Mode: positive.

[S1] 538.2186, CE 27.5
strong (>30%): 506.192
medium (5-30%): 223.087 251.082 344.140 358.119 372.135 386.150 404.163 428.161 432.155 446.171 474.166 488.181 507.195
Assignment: Tentative formulas, best first: C28H32N3O8+ (score 0.37, explains 93%).

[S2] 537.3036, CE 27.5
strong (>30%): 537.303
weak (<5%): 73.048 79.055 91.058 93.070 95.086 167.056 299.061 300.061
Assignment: Likely siloxane background ion. Estimated probability 0.95.

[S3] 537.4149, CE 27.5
strong (>30%): 55.055 [C4H7+] 57.071 [C4H9+] 67.055 [C5H7+] 69.071 [C5H9+] 71.086 [C5H11+] 79.055 [C6H7+] 81.071 [C6H9+] 91.055 [C7H7+] 93.070 [C7H9+] 95.086 [C7H11+] 105.070 [C8H9+] 207.138 [C13H19O2+] 313.273 519.406 [C32H55O5+ (H2O lost)]
Assignment: Best ion formula, uncertain: C32H57O6+.

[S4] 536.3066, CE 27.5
strong (>30%): 69.034 [C4H5O+] 80.050 97.065 [C6H9O+] 98.061 116.071 163.039 [C9H7O3+] 215.070 [C13H11O3+] 259.096 [C15H15O4+] 260.100 299.062 [C9H15O11+] 374.168 [C13H28NO11+]
medium (5-30%): 79.055 [C6H7+] 97.029 [C5H5O2+] 167.055 [C5H11O6+]
Assignment: Best ion formula, uncertain: C25H46NO11+. Estimated probability 0.65.

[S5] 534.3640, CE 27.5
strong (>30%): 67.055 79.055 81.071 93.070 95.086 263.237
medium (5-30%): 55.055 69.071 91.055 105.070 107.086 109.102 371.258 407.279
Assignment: Low-mass fragments fit 109.102 C8H13+, 107.086 C8H11+, 105.070 C8H9+, 95.086 C7H11+, 93.070 C7H9+, 91.055 C7H7+, 81.071 C6H9+, 79.055 C6H7+. Possible markers: 91.055 (benzyl or tropylium).

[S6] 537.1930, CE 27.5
strong (>30%): 69.034 [C4H5O+] 85.029 [C4H5O2+] 145.050 [C6H9O4+] 163.061 [C6H11O5+] 178.050 [C9H8NO3+] 196.061 [C9H10NO4+]
medium (5-30%): 81.034 [C5H5O+] 97.029 [C5H5O2+] 99.045 [C5H7O2+] 109.029 [C6H5O2+] 127.039 [C6H7O3+] 137.060 [C8H9O2+] 277.107 [C15H17O5+] 300.062
Assignment: Ion C21H33N2O14+, likely [M+NH4]+ of C21H29NO14; structure open. Estimated probability 0.83.

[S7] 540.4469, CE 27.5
strong (>30%): 57.071 [C4H9+] 71.086 [C5H11+] 89.060 133.086
medium (5-30%): 73.066 [C4H9O+] 83.086 [C6H11+] 85.102 [C6H13+] 88.076 97.102 [C7H13+] 177.112 256.264 [C16H34NO+] 311.294 327.202 [C14H31O8+] 523.422 [C28H59O8+ (NH3 lost)]
Assignment: Tentatively CCCCCCCCCCCCCCOCCOCCOCCOCCOCCOCCOCCO or a related isomer (C28H58O8, [M+NH4]+). Likely class: Organooxygen compounds. Estimated probability 0.52.
Possible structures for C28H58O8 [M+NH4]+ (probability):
CCCCCCCCCCCCCCOCCOCCOCCOCCOCCOCCOCCO (0.52)
not listed (0.48)

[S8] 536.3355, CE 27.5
strong (>30%): 86.097 [C5H12N+] 184.074 [C5H15NO4P+]
medium (5-30%): 60.082 [C3H10N+] 91.058 125.000 [C2H6O4P+] 167.056 299.062
weak (<5%): 71.074 73.048 98.985 104.108 [C5H14NO+] 283.031 344.977 518.325
Assignment: Ion C26H51NO8P+, likely [M+H]+ of C26H50NO8P; structure open. Likely class: Glycerophospholipids. Estimated probability 0.95.

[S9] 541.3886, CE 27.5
strong (>30%): 67.055 [C5H7+] 79.055 [C6H7+] 81.071 [C6H9+] 91.055 [C7H7+] 93.070 [C7H9+] 95.086 [C7H11+] 105.070 [C8H9+] 107.086 [C8H11+] 119.086 [C9H11+] 147.117 [C11H15+] 541.389 [precursor]
medium (5-30%): 55.055 [C4H7+] 121.101 [C9H13+] 207.138 [C13H19O2+]
Assignment: Best ion formula, uncertain: C34H53O5+.

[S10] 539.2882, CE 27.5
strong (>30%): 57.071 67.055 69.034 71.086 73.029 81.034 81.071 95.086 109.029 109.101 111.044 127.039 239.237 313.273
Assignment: Low-mass fragments fit 127.039 C6H7O3+, 111.044 C6H7O2+, 109.101 C8H13+, 109.029 C6H5O2+, 95.086 C7H11+, 81.071 C6H9+, 81.034 C5H5O+, 73.029 C3H5O2+.

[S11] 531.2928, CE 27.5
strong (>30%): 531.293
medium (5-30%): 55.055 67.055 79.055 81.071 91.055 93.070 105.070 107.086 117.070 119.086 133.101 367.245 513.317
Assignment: Low-mass fragments fit 133.101 C10H13+, 119.086 C9H11+, 117.070 C9H9+, 107.086 C8H11+, 105.070 C8H9+, 93.070 C7H9+, 91.055 C7H7+, 81.071 C6H9+, 79.055 C6H7+. Possible markers: 91.055 (benzyl or tropylium).

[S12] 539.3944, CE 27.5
strong (>30%): 55.055 [C4H7+] 57.071 [C4H9+] 67.055 [C5H7+] 71.086 [C5H11+] 81.071 [C6H9+] 83.086 [C6H11+] 93.071 [C7H9+] 95.086 [C7H11+] 163.112 [C11H15O+] 283.154 [C15H23O5+] 313.274 [C19H37O3+] 521.384 [C31H53O6+ (H2O lost)]
medium (5-30%): 57.034 [C3H5O+] 79.055 [C6H7+]
Assignment: Best ion formula, uncertain: C31H55O7+.

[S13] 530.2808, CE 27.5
strong (>30%): 209.117 [C12H17O3+] 283.154 [C15H23O5+]
medium (5-30%): 67.055 [C5H7+] 79.055 [C6H7+] 81.071 [C6H9+] 83.050 [C5H7O+] 93.070 [C7H9+] 97.029 [C5H5O2+] 111.044 [C6H7O2+] 121.101 [C9H13+] 147.044 [C9H7O2+] 227.128 [C12H19O4+] 293.113 301.165
Assignment: Ion C22H44NO13+, likely [M+NH4]+ of C22H40O13; structure open. Estimated probability 0.90.

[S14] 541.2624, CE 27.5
strong (>30%): 541.261 [precursor]
weak (<5%): 58.066 67.055 [C5H7+] 85.065 [C5H9O+] 97.066 [C6H9O+] 163.039 [C9H7O3+] 203.052 [C6H12NaO6+] 216.100 236.150 259.098 [C15H15O4+] 260.100 331.098 429.172 443.189 [C19H32NaO10+ (C6H10O lost)]
Assignment: Ion C25H42NaO11+, likely [M+Na]+ of C25H42O11; structure open. Estimated probability 0.82.

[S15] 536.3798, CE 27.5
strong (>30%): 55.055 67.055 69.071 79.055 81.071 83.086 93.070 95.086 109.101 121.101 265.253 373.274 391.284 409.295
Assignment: Low-mass fragments fit 121.101 C9H13+, 109.101 C8H13+, 95.086 C7H11+, 93.070 C7H9+, 83.086 C6H11+, 81.071 C6H9+, 79.055 C6H7+.

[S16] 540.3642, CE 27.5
strong (>30%): 72.082 [C4H10N+] 86.097 [C5H12N+] 140.143 [C9H18N+] 186.149 [C10H20NO2+] 512.369 [C27H50N3O6+ (CO lost)]
medium (5-30%): 55.055 [C4H7+] 69.071 [C5H9+] 168.138 [C10H18NO+] 214.144 [C11H20NO3+] 256.263 [C16H34NO+] 299.233 [C16H31N2O3+] 311.294 399.285 [C21H39N2O5+] 427.280 [C22H39N2O6+]
Assignment: Best ion formula, uncertain: C28H50N3O7+. Estimated probability 0.83.

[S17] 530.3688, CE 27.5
strong (>30%): 236.149 [C10H22NO5+]
medium (5-30%): 57.034 [C3H5O+] 58.066 [C3H8N+] 59.074 60.082 [C3H10N+] 144.102 [C7H14NO2+] 412.270 [C22H38NO6+] 430.280 [C22H40NO7+] 494.348 [C28H48NO6+ (2 H2O lost)] 512.358 [C28H50NO7+ (H2O lost)] 530.369 [precursor]
weak (<5%): 81.071 [C6H9+] 87.045 [C4H7O2+] 211.133 [C12H19O3+]
Assignment: Tentatively the lipid LDGTS 18:2;O2 (C28H51NO8, [M+H]+). Estimated probability 0.59.

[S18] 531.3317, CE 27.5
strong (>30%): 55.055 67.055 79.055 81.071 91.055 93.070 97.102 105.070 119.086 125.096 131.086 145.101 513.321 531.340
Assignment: Low-mass fragments fit 145.101 C11H13+, 131.086 C10H11+, 125.096 C8H13O+, 119.086 C9H11+, 105.070 C8H9+, 97.102 C7H13+, 93.070 C7H9+, 91.055 C7H7+, 81.071 C6H9+, 79.055 C6H7+. Possible markers: 91.055 (benzyl or tropylium).

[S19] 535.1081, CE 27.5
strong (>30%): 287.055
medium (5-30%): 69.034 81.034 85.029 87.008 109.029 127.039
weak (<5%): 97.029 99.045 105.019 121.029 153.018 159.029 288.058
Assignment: Ion formula C24H23O14+; adduct and structure open.

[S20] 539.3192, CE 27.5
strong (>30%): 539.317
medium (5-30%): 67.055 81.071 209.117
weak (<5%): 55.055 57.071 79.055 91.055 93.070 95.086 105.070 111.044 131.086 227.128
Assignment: Low-mass fragments fit 131.086 C10H11+, 111.044 C6H7O2+, 105.070 C8H9+, 95.086 C7H11+, 93.070 C7H9+, 91.055 C7H7+, 81.071 C6H9+. Possible markers: 91.055 (benzyl or tropylium).

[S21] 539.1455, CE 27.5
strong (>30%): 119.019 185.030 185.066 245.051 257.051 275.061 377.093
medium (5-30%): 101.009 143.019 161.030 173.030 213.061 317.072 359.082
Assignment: Tentative formulas, best first: C25H28N2NaO8S+ (score 0.14, explains 94%). Mass differences fit C6H10O5 to 377.093, C6H12O6 to 359.082.

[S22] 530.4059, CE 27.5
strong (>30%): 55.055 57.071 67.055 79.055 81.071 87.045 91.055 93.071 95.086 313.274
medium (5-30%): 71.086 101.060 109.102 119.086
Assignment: Low-mass fragments fit 119.086 C9H11+, 109.102 C8H13+, 101.060 C5H9O2+, 95.086 C7H11+, 93.071 C7H9+, 91.055 C7H7+, 87.045 C4H7O2+, 81.071 C6H9+, 79.055 C6H7+. Possible markers: 91.055 (benzyl or tropylium).

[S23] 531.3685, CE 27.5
strong (>30%): 67.055 [C5H7+] 79.055 [C6H7+] 81.071 [C6H9+] 91.055 [C7H7+] 93.071 [C7H9+] 95.086 [C7H11+] 105.070 [C8H9+] 107.086 [C8H11+] 119.086 [C9H11+] 121.102 [C9H13+] 147.117 [C11H15+] 307.227 [C19H31O3+] 513.358 [C32H49O5+ (H2O lost)]
medium (5-30%): 55.055 [C4H7+]
Assignment: Ion C32H51O6+, likely [M+H]+ of C32H50O6; structure open. Estimated probability 0.76.

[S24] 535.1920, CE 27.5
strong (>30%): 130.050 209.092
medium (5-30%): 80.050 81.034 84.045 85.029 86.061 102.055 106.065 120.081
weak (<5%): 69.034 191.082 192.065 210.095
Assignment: Tentative formulas, best first: C25H31N2O11+ (score 0.49, explains 88%). Low-mass fragments fit 130.050 C5H8NO3+, 120.081 C8H10N+, 106.065 C7H8N+, 102.055 C4H8NO2+, 86.061 C4H8NO+, 85.029 C4H5O2+, 84.045 C4H6NO+, 81.034 C5H5O+, 80.050 C5H6N+.

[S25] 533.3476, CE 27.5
strong (>30%): 55.055 [C4H7+] 67.055 [C5H7+] 79.055 [C6H7+] 81.071 [C6H9+] 91.055 [C7H7+] 93.071 [C7H9+] 95.086 [C7H11+] 105.070 [C8H9+] 107.086 [C8H11+] 119.086 [C9H11+] 131.086 [C10H11+] 145.101 [C11H13+] 515.337 [C31H47O6+ (H2O lost)] 533.346 [precursor]
Assignment: Best ion formula, uncertain: C31H49O7+. Estimated probability 0.63.

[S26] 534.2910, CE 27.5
strong (>30%): 97.065 [C6H9O+] 163.039 [C9H7O3+] 259.097 [C15H15O4+] 355.154 373.165
medium (5-30%): 67.055 [C5H7+] 69.034 [C4H5O+] 69.071 [C5H9+] 79.055 [C6H7+] 81.034 [C5H5O+] 81.071 [C6H9+] 91.055 [C7H7+] 97.029 [C5H5O2+] 337.201 [C19H29O5+]
Assignment: Best ion formula, uncertain: C25H44NO11+. Estimated probability 0.60.

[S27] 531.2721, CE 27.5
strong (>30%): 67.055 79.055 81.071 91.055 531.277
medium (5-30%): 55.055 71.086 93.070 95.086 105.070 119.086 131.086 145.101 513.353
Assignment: Low-mass fragments fit 145.101 C11H13+, 131.086 C10H11+, 119.086 C9H11+, 105.070 C8H9+, 95.086 C7H11+, 93.070 C7H9+, 91.055 C7H7+, 81.071 C6H9+, 79.055 C6H7+, 71.086 C5H11+. Possible markers: 91.055 (benzyl or tropylium).

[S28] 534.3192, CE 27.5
strong (>30%): 86.097 [C5H12N+] 184.074 [C5H15NO4P+]
medium (5-30%): 60.082 [C3H10N+] 125.000 [C2H6O4P+]
weak (<5%): 67.055 71.074 98.985 104.107 155.071 173.081 185.077 517.227 534.319 [precursor]
Assignment: Probably PC 18:2, C26H48NO8P, as [M+H]+. Estimated probability 0.72.

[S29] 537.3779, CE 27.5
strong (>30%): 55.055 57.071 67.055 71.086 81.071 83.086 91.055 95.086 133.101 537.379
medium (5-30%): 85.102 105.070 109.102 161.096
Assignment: Low-mass fragments fit 133.101 C10H13+, 109.102 C8H13+, 105.070 C8H9+, 95.086 C7H11+, 91.055 C7H7+, 85.102 C6H13+, 83.086 C6H11+, 81.071 C6H9+. Possible markers: 91.055 (benzyl or tropylium).

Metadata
Study organism: Lygodium japonicum
MS platform: Q Exactive
Dataset: Reference metabolome of Lygodium japonicum, several tissues, redundant spectra removed
